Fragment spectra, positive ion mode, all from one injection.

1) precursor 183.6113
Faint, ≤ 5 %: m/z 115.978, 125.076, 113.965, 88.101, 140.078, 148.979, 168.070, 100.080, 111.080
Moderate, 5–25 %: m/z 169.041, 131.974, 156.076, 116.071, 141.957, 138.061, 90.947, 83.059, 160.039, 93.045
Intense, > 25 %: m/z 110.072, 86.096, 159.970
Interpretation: Unknown. Observed at 0.5 min.

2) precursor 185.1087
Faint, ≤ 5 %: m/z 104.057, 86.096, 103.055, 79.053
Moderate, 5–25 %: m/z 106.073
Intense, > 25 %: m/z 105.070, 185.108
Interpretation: Likely formula C12H13N2 ([M]+, ion C12H13N2+). A better scan would help confirm this. Observed at 0.8 min.
Assigned peaks: 103.055 C8H7+ loss of C4H6N2 | 105.070 C8H9+ loss of C4H4N2 | 185.108 C12H13N2+ (precursor)
Candidates for C12H13N2 [M]+, with the chance of each: 1-[(3-methylphenyl)methyl]pyrazin-1-ium, Cc1cccc(C[n+]2ccncc2)c1 0.43 | 1-[(4-methylphenyl)methyl]pyrazin-1-ium, Cc1ccc(C[n+]2ccncc2)cc1 0.10 | 1-(2-phenylethyl)pyrazin-1-ium, c1ccc(CC[n+]2ccncc2)cc1 0.03 | not listed 0.44

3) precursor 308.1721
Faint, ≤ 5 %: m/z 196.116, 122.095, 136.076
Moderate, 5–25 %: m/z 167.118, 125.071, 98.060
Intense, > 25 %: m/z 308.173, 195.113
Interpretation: Likely formula C14H21N5O3 ([M+H]+, ion C14H22N5O3+). Observed at 0.6 min.
Assigned peaks: 98.060 C5H8NO+ | 122.095 C8H12N+ | 125.071 C6H9N2O+ | 136.076 C8H10NO+ | 167.118 C9H15N2O+ | 195.113 C10H15N2O2+ | 308.173 C14H22N5O3+ (precursor)

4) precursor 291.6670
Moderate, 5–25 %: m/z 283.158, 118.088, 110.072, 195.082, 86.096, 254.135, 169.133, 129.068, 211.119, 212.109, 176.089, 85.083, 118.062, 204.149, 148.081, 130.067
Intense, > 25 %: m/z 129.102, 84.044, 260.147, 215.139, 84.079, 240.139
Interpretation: By mass alone: 86.096 C5H12N+, 84.079 C5H10N+. Commonly read as 84.079 (lysine or pipecolate immonium), though other structures fit. Observed at 0.8 min.

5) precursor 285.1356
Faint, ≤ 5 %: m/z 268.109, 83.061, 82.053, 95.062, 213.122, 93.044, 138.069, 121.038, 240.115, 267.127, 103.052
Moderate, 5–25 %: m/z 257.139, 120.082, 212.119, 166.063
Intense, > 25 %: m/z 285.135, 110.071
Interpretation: [M+H]+ of C15H16N4O2; probably CYCLO(-HIS-PHE), O=C1NC(Cc2cnc[nH]2)C(=O)NC1Cc1ccccc1 or a near isomer. Observed at 0.9 min.
Assigned peaks: 83.061 C4H7N2+ | 93.044 C5H5N2+ | 110.071 C5H8N3+ | 120.082 C8H10N+ | 166.063 C12H8N+ | 257.139 C14H17N4O+ loss of CO | 268.109 C15H14N3O2+ loss of NH3 | 285.135 C15H17N4O2+ (precursor)
Candidates, with the chance of each: CYCLO(-HIS-PHE), O=C1NC(Cc2cnc[nH]2)C(=O)NC1Cc1ccccc1 as [M+H]+ 0.71 | Phe-his, NC(Cc1ccccc1)C(=O)NC(Cc1cnc[nH]1)C(=O)O as [M+H-H2O]+ 0.09 | not listed 0.20

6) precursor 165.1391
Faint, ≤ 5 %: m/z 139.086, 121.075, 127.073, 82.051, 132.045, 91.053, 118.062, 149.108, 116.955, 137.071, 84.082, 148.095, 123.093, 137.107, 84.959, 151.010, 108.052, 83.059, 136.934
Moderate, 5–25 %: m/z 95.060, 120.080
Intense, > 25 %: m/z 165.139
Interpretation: Likely formula C10H16N2 ([M+H]+, ion C10H17N2+). Observed at 0.7 min.
Assigned peaks: 83.059 C4H7N2+ loss of C6H10 | 84.082 C5H10N+ loss of C5H7N | 91.053 C7H7+ loss of C3H10N2 | 95.060 C5H7N2+ loss of C5H10 | 120.080 C8H10N+ loss of C2H7N | 121.075 C7H9N2+ loss of C3H8 | 123.093 C7H11N2+ loss of C3H6 | 137.107 C8H13N2+ loss of C2H4 | 149.108 C9H13N2+ loss of CH4 | 165.139 C10H17N2+ (precursor)

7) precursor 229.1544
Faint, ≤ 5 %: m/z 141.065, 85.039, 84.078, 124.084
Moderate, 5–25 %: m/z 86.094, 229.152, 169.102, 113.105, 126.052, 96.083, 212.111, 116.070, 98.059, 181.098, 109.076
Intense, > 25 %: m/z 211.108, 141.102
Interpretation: Ion formula C11H21N2O3+; adduct and structure open. A better scan would help confirm this. Much of the strong signal is not assigned to this ion. Observed at 0.7 min.

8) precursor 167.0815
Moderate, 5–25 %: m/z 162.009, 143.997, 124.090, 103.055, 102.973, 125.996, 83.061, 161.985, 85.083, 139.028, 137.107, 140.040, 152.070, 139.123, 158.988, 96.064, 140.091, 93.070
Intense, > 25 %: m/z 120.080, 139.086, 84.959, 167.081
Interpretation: Ion formula C8H11N2O2+; adduct and structure open. Observed at 0.7 min.

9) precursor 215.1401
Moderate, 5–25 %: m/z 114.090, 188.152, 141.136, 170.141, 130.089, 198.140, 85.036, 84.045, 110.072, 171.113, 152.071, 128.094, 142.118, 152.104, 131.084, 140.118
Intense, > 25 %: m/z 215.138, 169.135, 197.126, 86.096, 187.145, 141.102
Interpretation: Likely formula C10H18N2O3 ([M+H]+, ion C10H19N2O3+). Observed at 0.8 min.
Assigned peaks: 84.045 C4H6NO+ | 86.096 C5H12N+ | 114.090 C6H12NO+ | 141.102 C7H13N2O+ loss of C3H6O2 | 152.071 C8H10NO2+ loss of C2H9NO | 171.113 C8H15N2O2+ loss of C2H4O | 187.145 C9H19N2O2+ loss of CO | 197.126 C10H17N2O2+ loss of H2O | 215.138 C10H19N2O3+ (precursor)
Candidates for C10H18N2O3 [M+H]+, with the chance of each: CC(C)CC1NC(=O)C(C(C)O)NC1=O 0.37 | 3-butan-2-yl-6-(1-hydroxyethyl)piperazine-2,5-dione, CCC(C)C1NC(=O)C(C(C)O)NC1=O (in silico) 0.06 | not listed 0.57

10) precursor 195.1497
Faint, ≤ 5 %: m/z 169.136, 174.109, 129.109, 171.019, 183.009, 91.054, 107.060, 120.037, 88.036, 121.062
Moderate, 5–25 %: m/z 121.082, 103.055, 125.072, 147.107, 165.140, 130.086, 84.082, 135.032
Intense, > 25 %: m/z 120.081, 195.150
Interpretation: Tentative composition C11H19N2O+. Observed at 0.6 min.
Assigned peaks: 103.055 C8H7+ loss of C3H12N2O | 120.081 C8H10N+ loss of C3H9NO | 125.072 C6H9N2O+ loss of C5H10 | 165.140 C10H17N2+ loss of CH2O | 195.150 C11H19N2O+ (precursor)

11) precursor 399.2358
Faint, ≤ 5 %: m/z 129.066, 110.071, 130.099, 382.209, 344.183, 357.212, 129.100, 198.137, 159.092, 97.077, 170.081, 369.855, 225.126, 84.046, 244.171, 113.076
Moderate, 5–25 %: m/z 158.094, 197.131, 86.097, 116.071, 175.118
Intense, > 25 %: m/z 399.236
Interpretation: [M+H]+ of C17H30N6O5; probably Pyroglutamylisoleucylarginine, CCC(C)C(NC(=O)C1CCC(=O)N1)C(=O)NC(CCCN=C(N)N)C(=O)O or a near isomer. Likely class: Polypeptides. Observed at 0.9 min.
Assigned peaks: 86.097 C5H12N+ | 97.077 C5H9N2+ | 110.071 C5H8N3+ | 116.071 C5H10NO2+ | 129.066 C5H9N2O2+ | 159.092 C10H11N2+ | 170.081 C8H12NO3+ | 175.118 C6H15N4O2+ | 357.212 C16H29N4O5+ loss of CH2N2 | 382.209 C17H28N5O5+ loss of NH3 | 399.236 C17H31N6O5+ (precursor)
Candidates for C17H30N6O5 [M+H]+, with the chance of each: CC(C)CC(NC(=O)C1CCC(=O)N1)C(=O)NC(CCCN=C(N)N)C(=O)O 0.13 | Pyroglutamylisoleucylarginine, CCC(C)C(NC(=O)C1CCC(=O)N1)C(=O)NC(CCCN=C(N)N)C(=O)O 0.08 | not listed 0.79

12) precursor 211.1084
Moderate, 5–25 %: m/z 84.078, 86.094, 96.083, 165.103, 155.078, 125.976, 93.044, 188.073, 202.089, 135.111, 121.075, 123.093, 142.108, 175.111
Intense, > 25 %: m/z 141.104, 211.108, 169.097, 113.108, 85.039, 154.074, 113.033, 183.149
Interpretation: Ion formula C10H15N2O3+; adduct and structure open. Likely class: Carboxylic acids and derivatives. A better scan would help confirm this. Observed at 0.7 min.
Assigned peaks: 85.039 C3H5N2O+ | 93.044 C5H5N2+ | 113.033 C4H5N2O2+ loss of C6H10O | 113.108 C6H13N2+ loss of C4H2O3 | 121.075 C7H9N2+ loss of C3H6O3 | 123.093 C7H11N2+ loss of C3H4O3 | 165.103 C9H13N2O+ loss of CH2O2 | 169.097 C8H13N2O2+ loss of C2H2O | 211.108 C10H15N2O3+ (precursor)
Candidates for C10H14N2O3 [M+H]+, with the chance of each: 1-acetyl-3-(2-methylpropylidene)piperazine-2,5-dione, CC(=O)N1CC(=O)NC(=CC(C)C)C1=O 0.11 | not listed 0.89

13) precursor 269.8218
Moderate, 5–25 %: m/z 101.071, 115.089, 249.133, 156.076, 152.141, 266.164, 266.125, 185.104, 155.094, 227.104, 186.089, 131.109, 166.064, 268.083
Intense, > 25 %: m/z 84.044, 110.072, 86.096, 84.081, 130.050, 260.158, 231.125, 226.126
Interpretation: No confident match or formula. Observed at 0.6 min.

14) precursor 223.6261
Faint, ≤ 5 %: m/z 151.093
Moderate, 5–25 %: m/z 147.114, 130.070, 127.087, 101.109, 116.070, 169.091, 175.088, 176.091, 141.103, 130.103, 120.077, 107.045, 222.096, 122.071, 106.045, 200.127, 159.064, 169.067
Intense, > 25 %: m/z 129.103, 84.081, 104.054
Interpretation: No confident match or formula. Observed at 0.6 min.

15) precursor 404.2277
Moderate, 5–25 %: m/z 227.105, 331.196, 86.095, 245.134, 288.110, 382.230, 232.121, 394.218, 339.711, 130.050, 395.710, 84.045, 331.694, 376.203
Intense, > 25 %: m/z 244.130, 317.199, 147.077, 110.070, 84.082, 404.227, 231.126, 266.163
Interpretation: By mass alone: 86.095 C5H12N+, 84.082 C5H10N+, 84.045 C4H6NO+. Commonly read as 86.095 (leucine or isoleucine immonium), 84.082 (lysine or pipecolate immonium), though other structures fit. Observed at 0.6 min.

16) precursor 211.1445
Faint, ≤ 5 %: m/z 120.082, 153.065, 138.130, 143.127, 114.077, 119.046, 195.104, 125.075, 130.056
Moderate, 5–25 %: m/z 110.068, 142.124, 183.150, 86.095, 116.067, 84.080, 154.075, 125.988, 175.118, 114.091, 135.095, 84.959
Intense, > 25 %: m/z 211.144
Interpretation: Tentative composition C11H19N2O2+. Observed at 0.6 min.

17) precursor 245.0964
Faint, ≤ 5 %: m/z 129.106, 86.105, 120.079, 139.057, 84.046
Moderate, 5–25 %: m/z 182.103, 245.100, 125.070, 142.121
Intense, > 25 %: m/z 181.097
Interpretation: Tentatively Cyclo(L-Pro-OMet), C[S+]([O-])CCC1NC(=O)C2CCCN2C1=O or a related isomer (C10H16N2O3S, [M+H]+). Likely class: Carboxylic acids and derivatives. Observed at 0.6 min.
Assigned peaks: 125.070 C6H9N2O+ | 142.121 C8H16NO+ | 181.097 C9H13N2O2+ loss of CH4OS
Candidates for C10H16N2O3S [M+H]+, with the chance of each: Cyclo(L-Pro-OMet), C[S+]([O-])CCC1NC(=O)C2CCCN2C1=O 0.58 | not listed 0.42

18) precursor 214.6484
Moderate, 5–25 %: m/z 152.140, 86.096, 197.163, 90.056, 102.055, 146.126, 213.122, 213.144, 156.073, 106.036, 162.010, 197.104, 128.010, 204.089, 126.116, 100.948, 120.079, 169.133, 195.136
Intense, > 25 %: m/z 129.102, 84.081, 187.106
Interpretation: No annotation. Observed at 0.6 min.

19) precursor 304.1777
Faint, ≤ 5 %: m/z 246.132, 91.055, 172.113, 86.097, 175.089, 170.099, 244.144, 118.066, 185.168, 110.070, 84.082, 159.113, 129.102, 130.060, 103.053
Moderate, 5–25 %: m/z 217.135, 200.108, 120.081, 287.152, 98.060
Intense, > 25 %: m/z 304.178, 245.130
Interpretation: [M+H]+ of C15H21N5O2; probably N=C(N)NCCCC1NC(=O)C(Cc2ccccc2)NC1=O or a near isomer. Likely class: Carboxylic acids and derivatives. Observed at 0.9 min.
Assigned peaks: 86.097 C5H12N+ | 91.055 C7H7+ | 98.060 C5H8NO+ | 110.070 C5H8N3+ | 118.066 C8H8N+ | 120.081 C8H10N+ | 172.113 C12H14N+ | 200.108 C13H14NO+ | 244.144 C14H18N3O+ loss of CH4N2O | 245.130 C14H17N2O2+ loss of CH5N3 | 287.152 C15H19N4O2+ loss of NH3 | 304.178 C15H22N5O2+ (precursor)
Candidates for C15H21N5O2 [M+H]+, with the chance of each: N=C(N)NCCCC1NC(=O)C(Cc2ccccc2)NC1=O 0.73 | not listed 0.27

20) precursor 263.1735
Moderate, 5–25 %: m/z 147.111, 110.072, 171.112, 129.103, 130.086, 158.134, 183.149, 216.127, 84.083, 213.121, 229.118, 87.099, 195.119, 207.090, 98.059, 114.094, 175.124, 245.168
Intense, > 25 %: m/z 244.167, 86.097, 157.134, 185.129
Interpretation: By mass alone: 147.111 C6H15N2O2+, 86.097 C5H12N+. Commonly read as 86.097 (leucine or isoleucine immonium), though other structures fit. Observed at 0.7 min.

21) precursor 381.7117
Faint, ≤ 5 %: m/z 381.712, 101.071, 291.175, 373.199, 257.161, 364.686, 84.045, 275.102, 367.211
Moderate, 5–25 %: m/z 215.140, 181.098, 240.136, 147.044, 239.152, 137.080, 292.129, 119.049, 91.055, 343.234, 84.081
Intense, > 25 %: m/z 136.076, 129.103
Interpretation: By mass alone: 91.055 C7H7+, 84.081 C5H10N+. Observed at 0.7 min.

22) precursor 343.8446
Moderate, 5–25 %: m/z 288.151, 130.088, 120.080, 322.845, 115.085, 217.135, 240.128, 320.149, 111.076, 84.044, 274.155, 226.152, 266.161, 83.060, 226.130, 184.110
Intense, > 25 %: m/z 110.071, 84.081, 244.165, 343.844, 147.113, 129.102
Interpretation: By mass alone: 130.088 C6H12NO2+, 115.085 C5H11N2O+, 84.081 C5H10N+. Commonly read as 84.081 (lysine or pipecolate immonium), though other structures fit. Observed at 0.8 min.

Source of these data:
Organism listed for the study: Escherichia coli
Acquired on: maXis 4G
Sample: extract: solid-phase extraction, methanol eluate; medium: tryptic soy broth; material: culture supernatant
Study: AMG Bloom Attack
